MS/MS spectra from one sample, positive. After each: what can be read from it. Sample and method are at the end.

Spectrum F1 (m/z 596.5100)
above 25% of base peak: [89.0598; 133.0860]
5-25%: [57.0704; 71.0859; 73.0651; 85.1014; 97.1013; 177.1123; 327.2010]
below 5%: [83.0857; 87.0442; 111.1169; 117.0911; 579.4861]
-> [M+NH4]+ of C32H66O8; a weak lead is CCCCCCCCCCCCCCCCCCOCCOCCOCCOCCOCCOCCOCCO or something close to it. Class: Organooxygen compounds. Observed at 6.2 min.
Ranked candidates for C32H66O8 [M+NH4]+: CCCCCCCCCCCCCCCCCCOCCOCCOCCOCCOCCOCCOCCO, p=0.51; not listed, p=0.49
Peak formulas, by exact mass: 57.0704: C4H9+; 71.0859: C5H11+; 73.0651: C4H9O+; 83.0857: C6H11+; 85.1014: C6H13+; 87.0442: C4H7O2+; 97.1013: C7H13+; 111.1169: C8H15+; 117.0911: C6H13O2+; 327.2010: C14H31O8+; 579.4861: C32H67O8+ loss of NH3

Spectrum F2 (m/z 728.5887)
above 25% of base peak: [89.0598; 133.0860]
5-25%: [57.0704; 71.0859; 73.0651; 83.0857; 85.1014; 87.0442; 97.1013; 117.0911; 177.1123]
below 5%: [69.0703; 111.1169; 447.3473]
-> [M+NH4]+ of C38H78O11; a weak lead is CCCCCCCCCCCCCCCCCCOCCOCCOCCOCCOCCOCCOCCOCCOCCOCCO or something close to it. Class: Organooxygen compounds. Observed at 6.2 min.
Ranked candidates for C38H78O11 [M+NH4]+: CCCCCCCCCCCCCCCCCCOCCOCCOCCOCCOCCOCCOCCOCCOCCOCCO, p=0.70; not listed, p=0.30
Peak formulas, by exact mass: 57.0704: C4H9+; 69.0703: C5H9+; 71.0859: C5H11+; 73.0651: C4H9O+; 83.0857: C6H11+; 85.1014: C6H13+; 87.0442: C4H7O2+; 97.1013: C7H13+; 111.1169: C8H15+; 117.0911: C6H13O2+

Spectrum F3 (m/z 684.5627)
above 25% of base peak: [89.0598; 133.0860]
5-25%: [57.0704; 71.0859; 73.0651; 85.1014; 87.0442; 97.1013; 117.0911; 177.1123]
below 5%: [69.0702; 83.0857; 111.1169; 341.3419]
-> [M+NH4]+ of C36H74O10; a weak lead is CCCCCCCCCCCCCCCCCCOCCOCCOCCOCCOCCOCCOCCOCCOCCO or something close to it. Class: Organooxygen compounds. Observed at 6.2 min.
Ranked candidates for C36H74O10 [M+NH4]+: CCCCCCCCCCCCCCCCCCOCCOCCOCCOCCOCCOCCOCCOCCOCCO, p=0.56; not listed, p=0.44
Peak formulas, by exact mass: 57.0704: C4H9+; 71.0859: C5H11+; 73.0651: C4H9O+; 83.0857: C6H11+; 85.1014: C6H13+; 87.0442: C4H7O2+; 97.1013: C7H13+; 111.1169: C8H15+; 117.0911: C6H13O2+

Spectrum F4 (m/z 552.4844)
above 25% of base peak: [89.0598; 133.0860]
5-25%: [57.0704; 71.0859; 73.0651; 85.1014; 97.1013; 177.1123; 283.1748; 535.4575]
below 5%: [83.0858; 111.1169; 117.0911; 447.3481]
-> [M+NH4]+ of C30H62O7; a weak lead is CCCCCCCCCCCCCCCCCCOCCOCCOCCOCCOCCOCCO or something close to it. Class: Organooxygen compounds. Observed at 6.2 min.
Ranked candidates for C30H62O7 [M+NH4]+: CCCCCCCCCCCCCCCCCCOCCOCCOCCOCCOCCOCCO, p=0.67; not listed, p=0.33
Peak formulas, by exact mass: 57.0704: C4H9+; 71.0859: C5H11+; 73.0651: C4H9O+; 83.0858: C6H11+; 85.1014: C6H13+; 97.1013: C7H13+; 283.1748: C12H27O7+; 535.4575: C30H63O7+ loss of NH3

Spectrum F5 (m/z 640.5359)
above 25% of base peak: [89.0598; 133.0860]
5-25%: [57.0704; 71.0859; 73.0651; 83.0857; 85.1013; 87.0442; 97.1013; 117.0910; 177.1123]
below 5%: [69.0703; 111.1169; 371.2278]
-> [M+NH4]+ of C34H70O9; a weak lead is CCCCCCCCCCCCCCCCCCOCCOCCOCCOCCOCCOCCOCCOCCO or something close to it. Class: Organooxygen compounds. Observed at 6.3 min.
Ranked candidates for C34H70O9 [M+NH4]+: CCCCCCCCCCCCCCCCCCOCCOCCOCCOCCOCCOCCOCCOCCO, p=0.62; not listed, p=0.38
Peak formulas, by exact mass: 57.0704: C4H9+; 71.0859: C5H11+; 73.0651: C4H9O+; 83.0857: C6H11+; 85.1013: C6H13+; 87.0442: C4H7O2+; 97.1013: C7H13+; 111.1169: C8H15+; 117.0910: C6H13O2+

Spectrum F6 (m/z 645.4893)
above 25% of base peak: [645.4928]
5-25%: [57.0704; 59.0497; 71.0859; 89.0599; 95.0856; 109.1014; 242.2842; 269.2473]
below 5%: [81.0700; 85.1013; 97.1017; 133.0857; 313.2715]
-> Small ions: 109.1014 C8H13+, 97.1017 C7H13+, 95.0856 C7H11+, 89.0599 C4H9O2+, 85.1013 C6H13+, 81.0700 C6H9+, 71.0859 C5H11+, 59.0497 C3H7O+, 57.0704 C4H9+. Observed at 6.3 min.

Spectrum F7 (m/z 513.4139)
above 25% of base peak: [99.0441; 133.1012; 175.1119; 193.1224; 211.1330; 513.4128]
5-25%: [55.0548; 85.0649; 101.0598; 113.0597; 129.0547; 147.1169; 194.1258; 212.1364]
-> Tentative composition C28H58NaO6+. Another ion of the same compound would help confirm this. Observed at 6.3 min.
Peak formulas, by exact mass: 55.0548: C4H7+; 85.0649: C5H9O+; 99.0441: C5H7O2+; 101.0598: C5H9O2+; 113.0597: C6H9O2+; 129.0547: C6H9O3+; 133.1012: C10H13+; 147.1169: C11H15+; 175.1119: C12H15O+; 193.1224: C12H17O2+; 211.1330: C12H19O3+; 513.4128: C28H58NaO6+ (precursor)

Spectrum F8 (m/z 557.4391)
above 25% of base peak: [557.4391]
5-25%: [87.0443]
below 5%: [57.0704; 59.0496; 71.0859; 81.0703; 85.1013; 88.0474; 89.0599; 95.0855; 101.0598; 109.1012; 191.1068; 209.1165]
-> [M+Na]+ of C30H62O7; a weak lead is CCCCCCCCCCCCCCCCCCOCCOCCOCCOCCOCCOCCO or something close to it. Class: Organooxygen compounds. Another ion of the same compound would help confirm this. Observed at 6.3 min.
Peak formulas, by exact mass: 57.0704: C4H9+; 59.0496: C3H7O+; 71.0859: C5H11+; 81.0703: C6H9+; 85.1013: C6H13+; 87.0443: C4H7O2+; 95.0855: C7H11+; 101.0598: C5H9O2+; 109.1012: C8H13+; 191.1068: C12H15O2+; 209.1165: C12H17O3+; 557.4391: C30H62NaO7+ (precursor)

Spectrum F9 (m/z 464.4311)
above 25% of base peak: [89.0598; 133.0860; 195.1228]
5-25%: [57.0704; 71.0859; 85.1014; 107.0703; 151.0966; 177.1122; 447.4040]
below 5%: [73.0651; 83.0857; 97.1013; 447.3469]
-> [M+NH4]+ of C26H54O5; a weak lead is 2-[2-[2-(2-octadecoxyethoxy)ethoxy]ethoxy]ethanol, CCCCCCCCCCCCCCCCCCOCCOCCOCCOCCO or something close to it. Class: Organooxygen compounds. Observed at 6.3 min.
Ranked candidates for C26H54O5 [M+NH4]+: 2-[2-[2-(2-octadecoxyethoxy)ethoxy]ethoxy]ethanol, CCCCCCCCCCCCCCCCCCOCCOCCOCCOCCO, p=0.68; not listed, p=0.32
Peak formulas, by exact mass: 57.0704: C4H9+; 71.0859: C5H11+; 85.1014: C6H13+; 97.1013: C7H13+; 107.0703: C4H11O3+; 151.0966: C6H15O4+; 195.1228: C8H19O5+; 447.4040: C26H55O5+ loss of NH3

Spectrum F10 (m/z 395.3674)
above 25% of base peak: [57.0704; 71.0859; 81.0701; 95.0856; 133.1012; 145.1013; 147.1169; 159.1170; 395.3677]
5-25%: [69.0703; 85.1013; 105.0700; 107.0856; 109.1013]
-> C29H47+; most likely C29H50O2 as [M+H-2H2O]+. No structure assigned. Class: Steroids and steroid derivatives. Observed at 6.3 min.
Peak formulas, by exact mass: 57.0704: C4H9+; 69.0703: C5H9+; 71.0859: C5H11+; 81.0701: C6H9+; 85.1013: C6H13+; 95.0856: C7H11+; 105.0700: C8H9+; 107.0856: C8H11+; 109.1013: C8H13+; 133.1012: C10H13+; 145.1013: C11H13+; 147.1169: C11H15+; 159.1170: C12H15+; 395.3677: C29H47+ (precursor)

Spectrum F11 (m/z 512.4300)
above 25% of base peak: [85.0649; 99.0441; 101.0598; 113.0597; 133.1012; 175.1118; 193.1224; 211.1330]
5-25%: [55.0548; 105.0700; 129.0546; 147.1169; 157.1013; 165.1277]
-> C30H58NO5+; most likely C30H54O5 as [M+NH4]+. No structure assigned. Observed at 6.3 min.
Peak formulas, by exact mass: 55.0548: C4H7+; 85.0649: C5H9O+; 99.0441: C5H7O2+; 101.0598: C5H9O2+; 105.0700: C8H9+; 113.0597: C6H9O2+; 129.0546: C6H9O3+; 133.1012: C10H13+; 147.1169: C11H15+; 157.1013: C12H13+; 165.1277: C11H17O+; 175.1118: C12H15O+; 193.1224: C12H17O2+; 211.1330: C12H19O3+

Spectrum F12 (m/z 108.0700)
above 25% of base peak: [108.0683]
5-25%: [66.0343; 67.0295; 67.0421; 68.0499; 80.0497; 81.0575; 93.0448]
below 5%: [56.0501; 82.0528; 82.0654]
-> Small ions: 93.0448 C5H5N2+, 80.0497 C5H6N+, 68.0499 C4H6N+, 67.0295 C3H3N2+, 66.0343 C4H4N+. Observed at 6.3 min.

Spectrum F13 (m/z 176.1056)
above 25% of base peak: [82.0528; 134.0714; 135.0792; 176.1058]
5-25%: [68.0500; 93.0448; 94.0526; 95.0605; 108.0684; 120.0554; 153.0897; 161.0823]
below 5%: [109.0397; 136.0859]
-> Small ions: 134.0714 C7H8N3+, 120.0554 C6H6N3+, 68.0500 C4H6N+. Observed at 6.3 min.

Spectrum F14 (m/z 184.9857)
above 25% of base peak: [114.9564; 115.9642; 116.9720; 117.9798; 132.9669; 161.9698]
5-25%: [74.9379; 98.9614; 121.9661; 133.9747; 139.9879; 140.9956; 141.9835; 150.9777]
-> Likely inorganic or metal-containing ion. Observed at 6.3 min.

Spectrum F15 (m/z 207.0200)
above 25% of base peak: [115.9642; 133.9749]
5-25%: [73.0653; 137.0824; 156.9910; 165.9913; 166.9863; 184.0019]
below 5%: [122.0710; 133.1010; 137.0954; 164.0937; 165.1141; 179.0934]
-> No annotation. Observed at 6.4 min.

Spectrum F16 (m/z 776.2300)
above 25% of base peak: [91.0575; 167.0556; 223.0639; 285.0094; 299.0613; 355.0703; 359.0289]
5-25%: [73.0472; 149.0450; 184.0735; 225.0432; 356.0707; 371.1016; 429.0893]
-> Likely siloxane background ion. Observed at 6.4 min.

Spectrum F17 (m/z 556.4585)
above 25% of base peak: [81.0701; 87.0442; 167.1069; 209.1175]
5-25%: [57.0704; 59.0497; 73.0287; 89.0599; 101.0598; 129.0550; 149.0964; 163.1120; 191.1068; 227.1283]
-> C32H62NO6+; most likely C32H58O6 as [M+NH4]+. No structure assigned. Observed at 6.4 min.
Peak formulas, by exact mass: 57.0704: C4H9+; 59.0497: C3H7O+; 73.0287: C3H5O2+; 81.0701: C6H9+; 87.0442: C4H7O2+; 101.0598: C5H9O2+; 129.0550: C6H9O3+; 149.0964: C10H13O+; 163.1120: C11H15O+; 167.1069: C10H15O2+; 191.1068: C12H15O2+; 209.1175: C12H17O3+; 227.1283: C12H19O4+

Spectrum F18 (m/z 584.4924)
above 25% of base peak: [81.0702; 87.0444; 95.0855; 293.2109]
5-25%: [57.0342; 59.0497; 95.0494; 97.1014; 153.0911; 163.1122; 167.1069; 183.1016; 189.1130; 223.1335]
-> Small ions: 163.1122 C11H15O+, 97.1014 C7H13+, 95.0855 C7H11+, 95.0494 C6H7O+, 87.0444 C4H7O2+, 81.0702 C6H9+, 59.0497 C3H7O+, 57.0342 C3H5O+. Observed at 6.4 min.

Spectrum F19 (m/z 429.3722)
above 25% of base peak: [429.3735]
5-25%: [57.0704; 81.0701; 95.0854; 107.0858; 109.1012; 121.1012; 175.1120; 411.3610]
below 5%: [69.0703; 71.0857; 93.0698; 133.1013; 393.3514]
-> [M+H]+ of C29H48O2; a weak lead is CCC(CCC(C)C1CCC2C3C(=O)C=C4CC(O)CCC4(C)C3CCC12C)C(C)C or something close to it. Class: Steroids and steroid derivatives. Observed at 6.4 min.
Ranked candidates for C29H48O2 [M+H]+: CCC(CCC(C)C1CCC2C3C(=O)C=C4CC(O)CCC4(C)C3CCC12C)C(C)C, p=0.39; Stigmastane-3,6-dione, CCC(CCC(C)C1CCC2C3CC(=O)C4CC(=O)CCC4(C)C3CCC12C)C(C)C, p=0.08; CCC(CCC(C)C1CCC2C3C(C=O)=C4CC(O)CCC4(C)C3CCC12C)C(C)C, p=0.04; CCC(CCC(C)C1CCC2C3C(=O)C(=O)C4CCCCC4(C)C3CCC12C)C(C)C, p=0.03; not listed, p=0.46
Peak formulas, by exact mass: 57.0704: C4H9+; 69.0703: C5H9+; 71.0857: C5H11+; 81.0701: C6H9+; 93.0698: C7H9+; 95.0854: C7H11+; 107.0858: C8H11+; 109.1012: C8H13+; 133.1013: C10H13+; 175.1120: C12H15O+; 393.3514: C29H45+ loss of 2 H2O; 411.3610: C29H47O+ loss of H2O; 429.3735: C29H49O2+ (precursor)

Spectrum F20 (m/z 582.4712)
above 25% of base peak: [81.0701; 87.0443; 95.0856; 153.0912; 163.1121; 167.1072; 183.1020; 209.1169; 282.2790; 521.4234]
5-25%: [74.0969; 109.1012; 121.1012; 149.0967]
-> Formula candidates: C34H64NO6+ (100% of fragment height). Under C34H64NO6+: peaks explained: 521.4234 C32H57O5+, 282.2790 C18H36NO+, 209.1169 C12H17O3+, 183.1020 C10H15O3+, 167.1072 C10H15O2+, 163.1121 C11H15O+, 153.0912 C9H13O2+, 149.0967 C10H13O+, 109.1012 C8H13+, 95.0856 C7H11+, 87.0443 C4H7O2+, 81.0701 C6H9+. Observed at 6.4 min.

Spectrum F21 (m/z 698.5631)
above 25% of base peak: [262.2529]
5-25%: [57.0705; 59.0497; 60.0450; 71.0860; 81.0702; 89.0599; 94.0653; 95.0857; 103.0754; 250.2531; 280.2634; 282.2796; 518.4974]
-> Small ions: 95.0857 C7H11+, 94.0653 C6H8N+, 89.0599 C4H9O2+, 81.0702 C6H9+, 71.0860 C5H11+, 60.0450 C2H6NO+, 59.0497 C3H7O+, 57.0705 C4H9+. Formula candidates: C44H77NO3P+ (96% of fragment height). Observed at 6.4 min.

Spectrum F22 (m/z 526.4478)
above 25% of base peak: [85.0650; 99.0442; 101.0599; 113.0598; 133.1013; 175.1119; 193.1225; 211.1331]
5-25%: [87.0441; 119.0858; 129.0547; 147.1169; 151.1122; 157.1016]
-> Formula candidates: C31H60NO5+ (100% of fragment height). Under C31H60NO5+: fragment formulas: 211.1331 C12H19O3+, 193.1225 C12H17O2+, 175.1119 C12H15O+, 157.1016 C12H13+, 151.1122 C10H15O+, 147.1169 C11H15+, 133.1013 C10H13+, 129.0547 C6H9O3+, 119.0858 C9H11+, 113.0598 C6H9O2+, 101.0599 C5H9O2+, 99.0442 C5H7O2+, 87.0441 C4H7O2+, 85.0650 C5H9O+. Observed at 6.5 min.

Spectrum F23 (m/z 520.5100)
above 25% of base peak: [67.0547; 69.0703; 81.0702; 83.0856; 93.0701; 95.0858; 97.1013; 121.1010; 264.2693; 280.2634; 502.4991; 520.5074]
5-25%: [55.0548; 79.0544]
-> C34H66NO2+; most likely C34H67NO3 as [M+H-H2O]+. No structure assigned. Observed at 6.5 min.
Peak formulas, by exact mass: 55.0548: C4H7+; 67.0547: C5H7+; 69.0703: C5H9+; 79.0544: C6H7+; 81.0702: C6H9+; 83.0856: C6H11+; 93.0701: C7H9+; 95.0858: C7H11+; 97.1013: C7H13+; 264.2693: C18H34N+; 280.2634: C18H34NO+; 502.4991: C34H64NO+ loss of H2O; 520.5074: C34H66NO2+ (precursor)

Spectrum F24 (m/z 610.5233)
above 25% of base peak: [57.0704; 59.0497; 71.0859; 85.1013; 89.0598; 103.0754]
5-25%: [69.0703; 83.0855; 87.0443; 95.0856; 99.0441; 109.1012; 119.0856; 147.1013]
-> [M+NH4]+ of C33H68O8; a weak lead is CCCCCCCCCCCCCCOCC(C)OCC(C)OCC(C)OCC(C)OCC(C)OCCOCCO or something close to it. Class: Organooxygen compounds. A better scan would help confirm this. Observed at 6.5 min.
Ranked candidates for C33H68O8 [M+NH4]+: CCCCCCCCCCCCCCCOCC(C)OCC(C)OCC(C)OCC(C)OCCOCCOCCO, p=0.16; CCCCCCCCCCCCCCOCC(C)OCC(C)OCC(C)OCC(C)OCC(C)OCCOCCO, p=0.09; not listed, p=0.75
Peak formulas, by exact mass: 57.0704: C4H9+; 59.0497: C3H7O+; 69.0703: C5H9+; 71.0859: C5H11+; 83.0855: C6H11+; 85.1013: C6H13+; 87.0443: C4H7O2+; 95.0856: C7H11+; 99.0441: C5H7O2+; 103.0754: C5H11O2+; 109.1012: C8H13+; 119.0856: C9H11+; 147.1013: C7H15O3+

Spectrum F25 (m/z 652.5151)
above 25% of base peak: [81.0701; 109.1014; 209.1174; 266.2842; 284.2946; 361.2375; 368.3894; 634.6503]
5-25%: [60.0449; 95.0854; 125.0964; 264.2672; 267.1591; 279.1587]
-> Tentative composition C38H70NO7+. A better scan would help confirm this. Observed at 6.5 min.
Peak formulas, by exact mass: 81.0701: C6H9+; 95.0854: C7H11+; 109.1014: C8H13+; 125.0964: C8H13O+; 209.1174: C12H17O3+; 266.2842: C18H36N+; 267.1591: C15H23O4+; 279.1587: C16H23O4+; 284.2946: C18H38NO+; 368.3894: C24H50NO+

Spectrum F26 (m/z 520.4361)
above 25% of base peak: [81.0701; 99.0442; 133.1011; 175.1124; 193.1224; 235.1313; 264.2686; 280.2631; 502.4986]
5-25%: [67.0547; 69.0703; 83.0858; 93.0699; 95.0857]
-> Tentative composition C32H58NO4+. Another ion of the same compound would help confirm this. Observed at 6.5 min.
Peak formulas, by exact mass: 67.0547: C5H7+; 69.0703: C5H9+; 81.0701: C6H9+; 83.0858: C6H11+; 93.0699: C7H9+; 95.0857: C7H11+; 99.0442: C5H7O2+; 133.1011: C10H13+; 175.1124: C12H15O+; 193.1224: C12H17O2+; 264.2686: C18H34N+; 280.2631: C18H34NO+

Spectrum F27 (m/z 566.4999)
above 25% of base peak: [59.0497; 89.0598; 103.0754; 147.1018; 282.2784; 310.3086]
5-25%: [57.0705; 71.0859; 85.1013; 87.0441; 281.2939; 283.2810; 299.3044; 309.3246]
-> Tentative composition C31H68NO7+. Observed at 6.5 min.
Peak formulas, by exact mass: 57.0705: C4H9+; 59.0497: C3H7O+; 71.0859: C5H11+; 85.1013: C6H13+; 87.0441: C4H7O2+; 103.0754: C5H11O2+; 147.1018: C7H15O3+; 282.2784: C18H36NO+

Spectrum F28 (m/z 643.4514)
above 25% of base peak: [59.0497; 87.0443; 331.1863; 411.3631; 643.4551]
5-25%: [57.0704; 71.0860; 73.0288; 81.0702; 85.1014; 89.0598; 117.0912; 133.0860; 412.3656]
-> Small ions: 117.0912 C6H13O2+, 89.0598 C4H9O2+, 87.0443 C4H7O2+, 85.1014 C6H13+, 81.0702 C6H9+, 73.0288 C3H5O2+, 71.0860 C5H11+, 59.0497 C3H7O+, 57.0704 C4H9+. Observed at 6.5 min.

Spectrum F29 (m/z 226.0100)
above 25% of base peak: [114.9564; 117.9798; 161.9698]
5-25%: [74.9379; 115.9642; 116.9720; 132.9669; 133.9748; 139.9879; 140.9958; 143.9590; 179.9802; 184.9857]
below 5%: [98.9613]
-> Likely inorganic or metal-containing ion. Observed at 6.5 min.

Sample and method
Organism: Homo sapiens
Mass spectrometer: Q Exactive
Study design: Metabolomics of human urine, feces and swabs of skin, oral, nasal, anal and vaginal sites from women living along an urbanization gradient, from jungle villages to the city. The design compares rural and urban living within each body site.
Method: C18 positive ESI, Q Exactive
Extract: ethanol-water (9:1)
Material: nasal cavity
Clinical group: healthy
Title: Amerindians UrbanizationGradient
Tags: feces, urine, skin, urban
